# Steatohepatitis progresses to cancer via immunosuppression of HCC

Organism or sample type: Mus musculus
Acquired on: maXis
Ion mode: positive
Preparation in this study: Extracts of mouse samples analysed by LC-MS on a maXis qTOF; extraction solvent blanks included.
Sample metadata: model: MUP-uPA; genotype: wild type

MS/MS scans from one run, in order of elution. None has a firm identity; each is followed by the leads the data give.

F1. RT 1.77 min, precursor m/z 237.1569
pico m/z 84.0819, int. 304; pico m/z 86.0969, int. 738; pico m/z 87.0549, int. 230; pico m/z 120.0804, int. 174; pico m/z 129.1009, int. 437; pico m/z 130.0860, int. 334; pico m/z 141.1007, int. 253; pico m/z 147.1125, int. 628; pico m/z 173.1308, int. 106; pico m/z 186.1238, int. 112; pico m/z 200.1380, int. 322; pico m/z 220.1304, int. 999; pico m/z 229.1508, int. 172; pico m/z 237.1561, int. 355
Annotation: Ion formula probably C13H21N2O2+. A better scan would help confirm this.
Fragment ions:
m/z 84.0819 C5H10N+ (loss of C8H11NO2)
m/z 86.0969 C5H12N+ (loss of C8H9NO2)
m/z 87.0549 C3H7N2O+ (loss of C10H14O)
m/z 120.0804 C8H10N+ (loss of C5H11NO2)
m/z 129.1009 C6H13N2O+ (loss of C7H8O)
m/z 130.0860 C6H12NO2+ (loss of C7H9N)
m/z 141.1007 C7H13N2O+ (loss of C6H8O)
m/z 147.1125 C6H15N2O2+ (loss of C7H6)
m/z 220.1304 C13H18NO2+ (loss of NH3)
m/z 237.1561 C13H21N2O2+ precursor

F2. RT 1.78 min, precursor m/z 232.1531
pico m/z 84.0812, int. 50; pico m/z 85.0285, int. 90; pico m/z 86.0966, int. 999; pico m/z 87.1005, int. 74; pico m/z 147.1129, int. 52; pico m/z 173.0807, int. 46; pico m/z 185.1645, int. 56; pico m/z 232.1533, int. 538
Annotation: Composition C11H22NO4+; not identified further. Class: Carboxylic acids and derivatives. A better scan would help confirm this.
Fragment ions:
m/z 84.0812 C5H10N+ (loss of C6H12O4)
m/z 85.0285 C4H5O2+ (loss of C7H17NO2)
m/z 86.0966 C5H12N+ (loss of C6H10O4)
m/z 173.0807 C8H13O4+ (loss of C3H9N)
m/z 232.1533 C11H22NO4+ precursor

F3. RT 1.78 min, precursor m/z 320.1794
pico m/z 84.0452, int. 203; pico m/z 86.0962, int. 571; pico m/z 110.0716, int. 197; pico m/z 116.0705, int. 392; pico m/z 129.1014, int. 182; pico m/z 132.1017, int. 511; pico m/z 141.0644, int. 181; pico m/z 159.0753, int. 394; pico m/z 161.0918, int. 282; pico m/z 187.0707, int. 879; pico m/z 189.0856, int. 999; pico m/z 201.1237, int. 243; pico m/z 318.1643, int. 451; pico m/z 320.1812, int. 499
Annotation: Ion formula probably C13H26N3O6+.
Fragment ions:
m/z 84.0452 C4H6NO+
m/z 86.0962 C5H12N+
m/z 110.0716 C5H8N3+
m/z 116.0705 C5H10NO2+
m/z 129.1014 C6H13N2O+ (loss of C7H13NO5)
m/z 132.1017 C6H14NO2+ (loss of C7H12N2O4)
m/z 141.0644 C6H9N2O2+ (loss of C7H17NO4)
m/z 159.0753 C6H11N2O3+ (loss of C7H15NO3)
m/z 161.0918 C6H13N2O3+ (loss of C7H13NO3)
m/z 187.0707 C7H11N2O4+ (loss of C6H15NO2)
m/z 189.0856 C7H13N2O4+ (loss of C6H13NO2)
m/z 201.1237 C9H17N2O3+ (loss of C4H9NO3)
m/z 320.1812 C13H26N3O6+ precursor

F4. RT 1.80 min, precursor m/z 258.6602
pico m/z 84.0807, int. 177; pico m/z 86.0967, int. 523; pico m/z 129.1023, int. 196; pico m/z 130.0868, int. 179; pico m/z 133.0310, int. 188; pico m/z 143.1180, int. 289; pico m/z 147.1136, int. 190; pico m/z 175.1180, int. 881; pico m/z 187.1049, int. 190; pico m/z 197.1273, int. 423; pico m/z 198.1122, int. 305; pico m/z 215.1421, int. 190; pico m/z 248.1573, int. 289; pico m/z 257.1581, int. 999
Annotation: No confident formula. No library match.

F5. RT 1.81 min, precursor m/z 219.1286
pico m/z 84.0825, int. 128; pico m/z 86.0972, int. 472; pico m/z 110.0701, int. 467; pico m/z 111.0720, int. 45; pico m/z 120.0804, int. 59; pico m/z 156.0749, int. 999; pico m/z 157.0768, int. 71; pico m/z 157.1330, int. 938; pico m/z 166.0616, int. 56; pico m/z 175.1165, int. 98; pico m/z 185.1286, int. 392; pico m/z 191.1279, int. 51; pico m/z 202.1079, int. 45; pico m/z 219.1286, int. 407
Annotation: By mass alone: 86.0972 C5H12N+. No confident formula. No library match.

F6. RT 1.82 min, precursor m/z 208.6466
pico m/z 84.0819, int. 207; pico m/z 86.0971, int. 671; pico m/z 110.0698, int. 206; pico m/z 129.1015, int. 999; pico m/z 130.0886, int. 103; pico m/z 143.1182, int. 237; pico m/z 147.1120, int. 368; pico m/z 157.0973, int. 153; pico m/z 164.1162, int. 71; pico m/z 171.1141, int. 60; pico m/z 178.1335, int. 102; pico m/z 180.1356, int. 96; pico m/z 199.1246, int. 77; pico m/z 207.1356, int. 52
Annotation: No confident formula. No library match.

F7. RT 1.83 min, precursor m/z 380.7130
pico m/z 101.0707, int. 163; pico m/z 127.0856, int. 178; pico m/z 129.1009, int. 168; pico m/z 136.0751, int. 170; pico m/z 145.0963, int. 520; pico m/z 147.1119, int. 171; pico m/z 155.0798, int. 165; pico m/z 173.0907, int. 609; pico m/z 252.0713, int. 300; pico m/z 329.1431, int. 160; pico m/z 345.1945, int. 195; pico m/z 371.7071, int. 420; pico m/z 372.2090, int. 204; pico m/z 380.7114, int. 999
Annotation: By mass alone: 101.0707 C4H9N2O+. No confident formula. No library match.

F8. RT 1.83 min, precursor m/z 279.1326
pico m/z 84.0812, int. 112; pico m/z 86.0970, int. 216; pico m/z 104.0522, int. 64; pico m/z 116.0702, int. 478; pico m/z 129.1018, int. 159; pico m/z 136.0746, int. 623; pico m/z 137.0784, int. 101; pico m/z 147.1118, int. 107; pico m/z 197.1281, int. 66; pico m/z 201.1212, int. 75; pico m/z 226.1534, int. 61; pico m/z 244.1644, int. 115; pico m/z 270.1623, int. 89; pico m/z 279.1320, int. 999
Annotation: [M+H]+ of C14H18N2O4; a weak lead is tyrosyl-proline, NC(Cc1ccc(O)cc1)C(=O)N1CCCC1C(=O)O or something close to it. Class: Carboxylic acids and derivatives.
Possible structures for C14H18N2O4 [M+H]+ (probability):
tyrosyl-proline, NC(Cc1ccc(O)cc1)C(=O)N1CCCC1C(=O)O 0.44
something else 0.56
Fragment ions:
m/z 84.0812 C5H10N+ (loss of C9H9NO4)
m/z 86.0970 C5H12N+ (loss of C9H7NO4)
m/z 116.0702 C5H10NO2+ (loss of C9H9NO2)
m/z 129.1018 C6H13N2O+ (loss of C8H6O3)
m/z 136.0746 C8H10NO+ (loss of C6H9NO3)
m/z 147.1118 C6H15N2O2+ (loss of C8H4O2)
m/z 197.1281 C10H17N2O2+ (loss of C4H2O2)
m/z 279.1320 C14H19N2O4+ precursor

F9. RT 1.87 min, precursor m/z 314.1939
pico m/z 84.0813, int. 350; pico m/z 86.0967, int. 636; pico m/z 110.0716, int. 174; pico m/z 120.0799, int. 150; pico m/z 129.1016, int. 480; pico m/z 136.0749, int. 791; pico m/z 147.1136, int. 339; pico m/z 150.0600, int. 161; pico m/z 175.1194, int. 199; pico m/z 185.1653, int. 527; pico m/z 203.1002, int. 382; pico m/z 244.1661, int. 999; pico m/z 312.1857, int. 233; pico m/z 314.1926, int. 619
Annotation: By mass alone: 86.0967 C5H12N+, 84.0813 C5H10N+. No confident formula. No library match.

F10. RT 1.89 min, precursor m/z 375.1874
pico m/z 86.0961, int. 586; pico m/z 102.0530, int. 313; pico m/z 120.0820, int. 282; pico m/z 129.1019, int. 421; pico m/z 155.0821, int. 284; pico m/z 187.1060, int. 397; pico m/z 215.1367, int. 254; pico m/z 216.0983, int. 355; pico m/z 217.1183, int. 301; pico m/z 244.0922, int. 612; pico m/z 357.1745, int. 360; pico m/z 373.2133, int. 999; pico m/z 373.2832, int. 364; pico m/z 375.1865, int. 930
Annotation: Ion C15H27N4O7+, likely [M+H]+ of C15H26N4O7; structure open. A better scan would help confirm this.
Fragment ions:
m/z 86.0961 C5H12N+
m/z 129.1019 C6H13N2O+
m/z 155.0821 C7H11N2O2+
m/z 187.1060 C8H15N2O3+ (loss of C7H12N2O4)
m/z 215.1367 C10H19N2O3+ (loss of C5H8N2O4)
m/z 217.1183 C9H17N2O4+ (loss of C6H10N2O3)
m/z 244.0922 C9H14N3O5+ (loss of C6H13NO2)
m/z 357.1745 C15H25N4O6+ (loss of H2O)
m/z 375.1865 C15H27N4O7+ precursor

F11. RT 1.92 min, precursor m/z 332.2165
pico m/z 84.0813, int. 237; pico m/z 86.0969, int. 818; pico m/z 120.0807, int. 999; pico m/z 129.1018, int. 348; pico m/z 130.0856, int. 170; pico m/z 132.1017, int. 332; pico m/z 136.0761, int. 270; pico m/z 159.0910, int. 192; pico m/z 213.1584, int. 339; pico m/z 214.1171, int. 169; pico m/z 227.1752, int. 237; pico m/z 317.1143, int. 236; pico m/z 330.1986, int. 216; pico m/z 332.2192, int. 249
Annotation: Ion C15H30N3O5+, likely [M+H]+ of C15H29N3O5; structure open. Class: Polypeptides. A better scan would help confirm this.
Possible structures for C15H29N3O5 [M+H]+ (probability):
Ile-Val-Thr, CCC(C)C(N)C(=O)NC(C(=O)NC(C(=O)O)C(C)O)C(C)C 0.24
Leu-Val-Thr, CC(C)CC(N)C(=O)NC(C(=O)NC(C(=O)O)C(C)O)C(C)C 0.19
something else 0.57
Fragment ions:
m/z 84.0813 C5H10N+
m/z 86.0969 C5H12N+
m/z 120.0807 C8H10N+
m/z 129.1018 C6H13N2O+
m/z 130.0856 C6H12NO2+
m/z 132.1017 C6H14NO2+
m/z 136.0761 C8H10NO+ (loss of C7H20N2O4)
m/z 159.0910 C10H11N2+ (loss of C5H19NO5)
m/z 213.1584 C11H21N2O2+ (loss of C4H9NO3)
m/z 214.1171 C9H16N3O3+ (loss of C6H14O2)
m/z 227.1752 C12H23N2O2+ (loss of C3H7NO3)
m/z 332.2192 C15H30N3O5+ precursor

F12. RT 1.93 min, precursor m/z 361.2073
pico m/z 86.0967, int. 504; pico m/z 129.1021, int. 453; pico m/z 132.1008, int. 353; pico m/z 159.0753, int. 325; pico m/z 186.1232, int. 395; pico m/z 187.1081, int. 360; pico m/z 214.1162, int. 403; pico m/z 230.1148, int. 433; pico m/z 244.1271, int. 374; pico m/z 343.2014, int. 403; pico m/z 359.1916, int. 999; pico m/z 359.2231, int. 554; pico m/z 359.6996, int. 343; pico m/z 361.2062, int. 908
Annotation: Ion formula probably C15H29N4O6+.
Fragment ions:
m/z 86.0967 C5H12N+
m/z 129.1021 C6H13N2O+
m/z 132.1008 C6H14NO2+
m/z 159.0753 C6H11N2O3+
m/z 186.1232 C8H16N3O2+ (loss of C7H13NO4)
m/z 187.1081 C8H15N2O3+ (loss of C7H14N2O3)
m/z 214.1162 C9H16N3O3+ (loss of C6H13NO3)
m/z 244.1271 C10H18N3O4+ (loss of C5H11NO2)
m/z 361.2062 C15H29N4O6+ precursor

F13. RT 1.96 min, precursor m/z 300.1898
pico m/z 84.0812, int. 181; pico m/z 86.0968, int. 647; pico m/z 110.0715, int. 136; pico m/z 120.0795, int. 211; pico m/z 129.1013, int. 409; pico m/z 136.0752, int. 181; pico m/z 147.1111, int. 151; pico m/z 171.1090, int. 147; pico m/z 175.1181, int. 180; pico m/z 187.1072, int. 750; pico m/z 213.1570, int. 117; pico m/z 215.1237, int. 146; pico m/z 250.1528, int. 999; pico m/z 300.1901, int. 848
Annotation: Ion C14H26N3O4+, likely [M+H]+ of C14H25N3O4; structure open. A better scan would help confirm this.
Possible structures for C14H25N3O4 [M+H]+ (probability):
Ala-Pro-Ile, CCC(C)C(NC(=O)C1CCCN1C(=O)C(C)N)C(=O)O 0.22
Ala-Pro-Leu, CC(C)CC(NC(=O)C1CCCN1C(=O)C(C)N)C(=O)O 0.10
something else 0.68
Fragment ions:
m/z 84.0812 C5H10N+
m/z 86.0968 C5H12N+
m/z 110.0715 C5H8N3+ (loss of C9H18O4)
m/z 120.0795 C8H10N+ (loss of C6H16N2O4)
m/z 129.1013 C6H13N2O+ (loss of C8H13NO3)
m/z 136.0752 C8H10NO+ (loss of C6H16N2O3)
m/z 147.1111 C6H15N2O2+ (loss of C8H11NO2)
m/z 187.1072 C8H15N2O3+ (loss of C6H11NO)
m/z 213.1570 C11H21N2O2+ (loss of C3H5NO2)
m/z 250.1528 C13H20N3O2+ (loss of CH6O2)
m/z 300.1901 C14H26N3O4+ precursor

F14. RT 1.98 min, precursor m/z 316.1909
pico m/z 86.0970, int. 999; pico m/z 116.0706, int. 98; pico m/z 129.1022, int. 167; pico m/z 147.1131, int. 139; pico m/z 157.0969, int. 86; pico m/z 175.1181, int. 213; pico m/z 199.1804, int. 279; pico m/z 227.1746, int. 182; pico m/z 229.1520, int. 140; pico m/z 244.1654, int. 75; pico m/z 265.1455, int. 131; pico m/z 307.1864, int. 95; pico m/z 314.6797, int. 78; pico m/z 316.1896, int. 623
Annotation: Ion formula probably C19H26NO3+. The call may need more than this one scan.
Possible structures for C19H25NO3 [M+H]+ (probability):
O=C(C=CC=CCCCCc1ccc(O)c(O)c1)N1CCCC1 (in silico) 0.10
something else 0.90
Fragment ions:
m/z 86.0970 C5H12N+
m/z 116.0706 C5H10NO2+
m/z 316.1896 C19H26NO3+ precursor

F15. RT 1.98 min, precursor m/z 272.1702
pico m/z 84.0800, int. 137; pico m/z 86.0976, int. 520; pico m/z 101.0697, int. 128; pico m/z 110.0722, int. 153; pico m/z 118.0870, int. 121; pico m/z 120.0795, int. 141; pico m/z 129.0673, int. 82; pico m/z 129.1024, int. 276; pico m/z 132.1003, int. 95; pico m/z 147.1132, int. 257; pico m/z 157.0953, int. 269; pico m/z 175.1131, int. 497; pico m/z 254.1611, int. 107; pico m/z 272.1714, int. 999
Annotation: Neutral losses: H2O to 254.1611. By mass alone: 118.0870 C5H12NO2+, 101.0697 C4H9N2O+, 84.0800 C5H10N+. No confident formula. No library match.

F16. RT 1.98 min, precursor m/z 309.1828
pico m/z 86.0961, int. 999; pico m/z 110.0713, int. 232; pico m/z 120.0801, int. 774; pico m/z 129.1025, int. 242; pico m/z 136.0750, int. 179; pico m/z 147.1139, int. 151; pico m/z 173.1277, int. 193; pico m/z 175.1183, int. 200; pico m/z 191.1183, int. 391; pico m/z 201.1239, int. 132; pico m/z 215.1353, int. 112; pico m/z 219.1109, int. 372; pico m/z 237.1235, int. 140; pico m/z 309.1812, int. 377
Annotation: By mass alone: 120.0801 C8H10N+, 86.0961 C5H12N+. No confident formula. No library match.

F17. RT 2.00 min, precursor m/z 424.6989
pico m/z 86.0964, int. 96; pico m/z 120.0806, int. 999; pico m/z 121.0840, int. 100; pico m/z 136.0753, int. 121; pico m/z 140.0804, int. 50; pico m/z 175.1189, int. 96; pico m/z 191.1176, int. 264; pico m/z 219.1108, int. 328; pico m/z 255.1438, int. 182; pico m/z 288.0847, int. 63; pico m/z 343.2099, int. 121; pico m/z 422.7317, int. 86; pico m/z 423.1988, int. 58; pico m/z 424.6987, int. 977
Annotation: By mass alone: 120.0806 C8H10N+, 86.0964 C5H12N+. No confident formula. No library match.

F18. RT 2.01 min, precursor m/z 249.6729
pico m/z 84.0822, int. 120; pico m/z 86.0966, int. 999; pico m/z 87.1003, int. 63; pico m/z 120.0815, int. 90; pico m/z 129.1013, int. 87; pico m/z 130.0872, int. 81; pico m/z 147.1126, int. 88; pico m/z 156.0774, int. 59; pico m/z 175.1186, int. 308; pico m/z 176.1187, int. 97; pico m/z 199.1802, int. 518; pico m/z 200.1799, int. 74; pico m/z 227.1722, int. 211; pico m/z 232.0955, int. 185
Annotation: No confident formula. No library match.

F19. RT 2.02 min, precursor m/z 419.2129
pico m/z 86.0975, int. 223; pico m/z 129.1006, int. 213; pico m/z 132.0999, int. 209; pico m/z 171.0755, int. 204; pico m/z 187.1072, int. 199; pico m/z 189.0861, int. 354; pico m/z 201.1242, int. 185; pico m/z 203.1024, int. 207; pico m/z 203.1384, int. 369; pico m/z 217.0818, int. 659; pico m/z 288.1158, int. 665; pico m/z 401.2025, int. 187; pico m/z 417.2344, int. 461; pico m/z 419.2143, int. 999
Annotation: Ion C17H31N4O8+, likely [M+H]+ of C17H30N4O8; structure open.
Fragment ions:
m/z 86.0975 C5H12N+
m/z 129.1006 C6H13N2O+
m/z 171.0755 C7H11N2O3+
m/z 187.1072 C8H15N2O3+
m/z 189.0861 C7H13N2O4+
m/z 201.1242 C9H17N2O3+
m/z 203.1024 C8H15N2O4+
m/z 203.1384 C9H19N2O3+
m/z 217.0818 C8H13N2O5+
m/z 288.1158 C11H18N3O6+ (loss of C6H13NO2)
m/z 401.2025 C17H29N4O7+ (loss of H2O)
m/z 419.2143 C17H31N4O8+ precursor

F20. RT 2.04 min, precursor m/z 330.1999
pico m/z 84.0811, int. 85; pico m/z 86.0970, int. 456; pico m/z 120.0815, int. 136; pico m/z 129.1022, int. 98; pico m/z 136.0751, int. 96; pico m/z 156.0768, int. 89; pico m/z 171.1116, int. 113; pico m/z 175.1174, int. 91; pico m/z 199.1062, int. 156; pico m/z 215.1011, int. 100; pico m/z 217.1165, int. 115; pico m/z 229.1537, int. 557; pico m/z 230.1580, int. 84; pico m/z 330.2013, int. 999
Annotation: Ion formula probably C15H28N3O5+.
Fragment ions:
m/z 84.0811 C5H10N+
m/z 86.0970 C5H12N+
m/z 120.0815 C8H10N+
m/z 129.1022 C6H13N2O+
m/z 136.0751 C8H10NO+ (loss of C7H18N2O4)
m/z 156.0768 C6H10N3O2+ (loss of C9H18O3)
m/z 171.1116 C8H15N2O2+ (loss of C7H13NO3)
m/z 199.1062 C9H15N2O3+ (loss of C6H13NO2)
m/z 215.1011 C9H15N2O4+ (loss of C6H13NO)
m/z 217.1165 C9H17N2O4+ (loss of C6H11NO)
m/z 229.1537 C11H21N2O3+ (loss of C4H7NO2)
m/z 330.2013 C15H28N3O5+ precursor

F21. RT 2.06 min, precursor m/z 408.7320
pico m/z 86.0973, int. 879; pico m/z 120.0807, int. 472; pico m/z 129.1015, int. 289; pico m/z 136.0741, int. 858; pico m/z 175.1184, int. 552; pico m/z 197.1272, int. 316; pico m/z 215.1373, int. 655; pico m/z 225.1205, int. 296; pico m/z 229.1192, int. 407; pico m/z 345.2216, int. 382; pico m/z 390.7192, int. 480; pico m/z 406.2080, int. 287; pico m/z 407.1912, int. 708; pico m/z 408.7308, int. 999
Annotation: Neutral losses: H2O to 390.7192. By mass alone: 120.0807 C8H10N+, 86.0973 C5H12N+. No confident formula. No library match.

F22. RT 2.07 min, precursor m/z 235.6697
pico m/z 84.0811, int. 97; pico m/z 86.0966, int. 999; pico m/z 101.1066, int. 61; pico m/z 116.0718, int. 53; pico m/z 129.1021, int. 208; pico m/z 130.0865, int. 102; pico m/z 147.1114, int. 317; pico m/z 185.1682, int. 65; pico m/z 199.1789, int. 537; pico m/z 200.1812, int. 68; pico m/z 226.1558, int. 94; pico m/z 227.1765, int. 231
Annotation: No confident formula. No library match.

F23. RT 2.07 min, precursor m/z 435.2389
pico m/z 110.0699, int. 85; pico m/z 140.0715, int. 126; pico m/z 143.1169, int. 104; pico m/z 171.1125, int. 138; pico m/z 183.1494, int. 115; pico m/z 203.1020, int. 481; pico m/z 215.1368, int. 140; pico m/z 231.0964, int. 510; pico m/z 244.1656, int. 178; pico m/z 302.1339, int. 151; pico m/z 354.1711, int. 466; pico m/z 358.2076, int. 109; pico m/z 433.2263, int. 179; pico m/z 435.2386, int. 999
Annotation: By mass alone: 140.0715 C7H10NO2+. No confident formula. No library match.

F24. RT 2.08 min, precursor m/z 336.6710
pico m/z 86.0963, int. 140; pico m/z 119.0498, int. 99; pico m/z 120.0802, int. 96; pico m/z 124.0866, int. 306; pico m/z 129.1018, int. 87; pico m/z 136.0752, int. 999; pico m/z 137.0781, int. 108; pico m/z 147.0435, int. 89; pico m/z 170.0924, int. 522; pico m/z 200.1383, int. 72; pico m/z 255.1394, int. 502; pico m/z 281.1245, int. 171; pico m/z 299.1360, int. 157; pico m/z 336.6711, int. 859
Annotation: By mass alone: 120.0802 C8H10N+, 86.0963 C5H12N+. No confident formula. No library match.

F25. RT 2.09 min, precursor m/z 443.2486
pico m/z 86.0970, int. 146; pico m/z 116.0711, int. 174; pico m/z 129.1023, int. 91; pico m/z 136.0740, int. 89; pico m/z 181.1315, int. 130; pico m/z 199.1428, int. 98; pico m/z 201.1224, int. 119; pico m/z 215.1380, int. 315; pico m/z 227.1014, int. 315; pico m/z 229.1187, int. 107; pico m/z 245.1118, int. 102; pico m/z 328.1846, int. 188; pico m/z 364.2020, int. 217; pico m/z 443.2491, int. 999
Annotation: Ion C20H35N4O7+, likely [M+H]+ of C20H34N4O7; structure open. A better scan would help confirm this.
Fragment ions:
m/z 86.0970 C5H12N+
m/z 116.0711 C5H10NO2+
m/z 129.1023 C6H13N2O+
m/z 181.1315 C10H17N2O+
m/z 199.1428 C10H19N2O2+
m/z 201.1224 C9H17N2O3+
m/z 215.1380 C10H19N2O3+
m/z 227.1014 C10H15N2O4+
m/z 229.1187 C10H17N2O4+
m/z 245.1118 C10H17N2O5+ (loss of C10H18N2O2)
m/z 328.1846 C15H26N3O5+ (loss of C5H9NO2)
m/z 443.2491 C20H35N4O7+ precursor

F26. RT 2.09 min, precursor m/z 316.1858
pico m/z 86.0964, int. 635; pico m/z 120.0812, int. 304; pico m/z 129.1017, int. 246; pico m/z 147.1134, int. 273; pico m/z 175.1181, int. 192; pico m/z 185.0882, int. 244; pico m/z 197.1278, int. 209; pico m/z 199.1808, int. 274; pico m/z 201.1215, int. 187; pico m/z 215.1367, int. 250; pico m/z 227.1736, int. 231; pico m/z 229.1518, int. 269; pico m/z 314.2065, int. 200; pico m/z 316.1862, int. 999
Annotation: Ion formula probably C14H26N3O5+.
Fragment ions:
m/z 86.0964 C5H12N+
m/z 120.0812 C8H10N+ (loss of C6H16N2O5)
m/z 129.1017 C6H13N2O+ (loss of C8H13NO4)
m/z 147.1134 C6H15N2O2+ (loss of C8H11NO3)
m/z 197.1278 C10H17N2O2+ (loss of C4H9NO3)
m/z 199.1808 C11H23N2O+ (loss of C3H3NO4)
m/z 201.1215 C9H17N2O3+ (loss of C5H9NO2)
m/z 215.1367 C10H19N2O3+ (loss of C4H7NO2)
m/z 227.1736 C12H23N2O2+ (loss of C2H3NO3)
m/z 229.1518 C11H21N2O3+ (loss of C3H5NO2)
m/z 316.1862 C14H26N3O5+ precursor

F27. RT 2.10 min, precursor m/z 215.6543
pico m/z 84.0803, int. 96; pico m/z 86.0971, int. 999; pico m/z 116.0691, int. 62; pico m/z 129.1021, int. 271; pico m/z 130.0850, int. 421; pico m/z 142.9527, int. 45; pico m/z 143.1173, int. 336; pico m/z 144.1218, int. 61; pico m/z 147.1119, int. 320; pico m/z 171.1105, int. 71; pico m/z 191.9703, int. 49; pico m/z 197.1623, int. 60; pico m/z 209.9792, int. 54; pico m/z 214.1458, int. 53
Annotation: No confident formula. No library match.

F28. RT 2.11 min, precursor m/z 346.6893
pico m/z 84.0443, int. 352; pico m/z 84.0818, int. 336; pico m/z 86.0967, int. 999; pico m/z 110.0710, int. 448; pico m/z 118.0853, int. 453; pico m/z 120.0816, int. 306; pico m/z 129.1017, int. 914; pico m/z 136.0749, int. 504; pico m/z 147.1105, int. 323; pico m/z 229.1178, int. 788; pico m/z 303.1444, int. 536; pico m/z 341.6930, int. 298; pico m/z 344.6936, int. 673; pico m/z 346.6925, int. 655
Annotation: By mass alone: 118.0853 C5H12NO2+, 86.0967 C5H12N+, 84.0818 C5H10N+, 84.0443 C4H6NO+. No confident formula. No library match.

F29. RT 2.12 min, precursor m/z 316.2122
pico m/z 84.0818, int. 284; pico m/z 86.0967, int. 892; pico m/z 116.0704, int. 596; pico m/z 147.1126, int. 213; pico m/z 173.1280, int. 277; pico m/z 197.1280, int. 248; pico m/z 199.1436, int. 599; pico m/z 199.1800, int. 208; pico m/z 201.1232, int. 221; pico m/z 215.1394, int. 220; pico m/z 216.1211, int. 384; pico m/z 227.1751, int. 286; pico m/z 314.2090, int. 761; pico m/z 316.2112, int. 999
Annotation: Ion formula probably C16H30NO5+. A better scan would help confirm this.
